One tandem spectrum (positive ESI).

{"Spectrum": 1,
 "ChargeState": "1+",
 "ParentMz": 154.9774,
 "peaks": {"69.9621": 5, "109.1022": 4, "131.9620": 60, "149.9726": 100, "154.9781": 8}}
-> Reads as inorganic or metal-containing ion. A better scan would help confirm this. Retention 36.9 min.

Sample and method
Organism: Avena barbata
Mass spectrometer: Q Exactive
Preparation in this study: Root exudates extracted with methanol; LC-MS/MS on Q Exactive in positive ionization mode.
Sample: material: root exudate; time: 12 weeks; setting: hydroponic culture; method: positive mode, MS/MS, Q Exactive; extract: methanol
Data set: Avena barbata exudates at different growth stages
Keywords: Plant exudates, LCMS, Avena
